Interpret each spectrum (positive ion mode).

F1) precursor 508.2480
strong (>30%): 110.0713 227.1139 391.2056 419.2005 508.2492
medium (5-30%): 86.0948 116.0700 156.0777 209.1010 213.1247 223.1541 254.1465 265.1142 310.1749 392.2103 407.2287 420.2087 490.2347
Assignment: Likely formula C22H33N7O7 ([M+H]+, ion C22H34N7O7+). A better scan would help confirm this. tR 142 s.
Peaks:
86.0948 C5H12N+
110.0713 C5H8N3+
116.0700 C5H10NO2+
156.0777 C6H10N3O2+
213.1247 C10H17N2O3+
254.1465 C7H20N5O5+
265.1142 C8H17N4O6+
419.2005 C19H27N6O5+ (loss of C3H7NO2)
508.2492 C22H34N7O7+ (precursor)

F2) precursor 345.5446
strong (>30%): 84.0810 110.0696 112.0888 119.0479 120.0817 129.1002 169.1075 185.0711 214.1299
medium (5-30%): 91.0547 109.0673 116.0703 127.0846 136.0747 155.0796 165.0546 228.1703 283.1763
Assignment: Low-mass fragments fit 116.0703 C5H10NO2+, 84.0810 C5H10N+. Often a marker: 84.0810 (lysine or pipecolate immonium); isomers are possible. No confident formula. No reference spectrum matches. tR 214 s.

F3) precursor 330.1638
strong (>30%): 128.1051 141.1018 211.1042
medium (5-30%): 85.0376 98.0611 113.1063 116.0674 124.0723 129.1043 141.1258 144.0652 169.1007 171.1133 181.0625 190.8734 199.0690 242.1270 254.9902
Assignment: Low-mass fragments fit 113.1063 C6H13N2+. No confident formula. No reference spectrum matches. tR 127 s.

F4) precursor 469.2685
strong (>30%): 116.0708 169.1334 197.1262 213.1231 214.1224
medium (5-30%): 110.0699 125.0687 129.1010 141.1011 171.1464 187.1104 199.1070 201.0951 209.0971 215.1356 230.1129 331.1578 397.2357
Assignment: Low-mass fragments fit 116.0708 C5H10NO2+. No confident formula. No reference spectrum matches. tR 195 s.

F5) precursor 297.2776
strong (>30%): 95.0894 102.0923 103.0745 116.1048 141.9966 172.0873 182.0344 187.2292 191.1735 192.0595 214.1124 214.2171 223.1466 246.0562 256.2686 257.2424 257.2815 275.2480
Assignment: Tentative composition C19H37O2+. Much of the strong signal is not assigned to this ion. tR 538 s.

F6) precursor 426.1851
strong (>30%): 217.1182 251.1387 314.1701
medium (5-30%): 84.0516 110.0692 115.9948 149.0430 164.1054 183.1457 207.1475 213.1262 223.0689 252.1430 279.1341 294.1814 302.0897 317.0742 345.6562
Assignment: No confident formula. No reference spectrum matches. tR 120 s.

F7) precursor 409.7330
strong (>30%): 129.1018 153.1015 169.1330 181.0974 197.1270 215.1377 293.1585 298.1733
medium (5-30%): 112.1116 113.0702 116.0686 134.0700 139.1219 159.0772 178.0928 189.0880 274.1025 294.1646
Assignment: Low-mass fragments fit 112.1116 C7H14N+. No confident formula. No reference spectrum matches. tR 177 s.

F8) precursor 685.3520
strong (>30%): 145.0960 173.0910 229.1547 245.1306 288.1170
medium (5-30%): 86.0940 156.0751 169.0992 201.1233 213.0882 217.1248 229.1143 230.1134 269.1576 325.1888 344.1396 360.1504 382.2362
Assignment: Low-mass fragments fit 145.0960 C6H13N2O2+. Ranked ion formulas (unconfirmed): C29H49N8O11+, score 0.11. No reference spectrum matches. tR 253 s.

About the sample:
Source given for the study: environmental samples
Instrument: maXis
Preparation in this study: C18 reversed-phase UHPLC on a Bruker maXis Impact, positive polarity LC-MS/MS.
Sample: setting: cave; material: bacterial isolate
Title: Cave Bacteria Metabolic Profiling
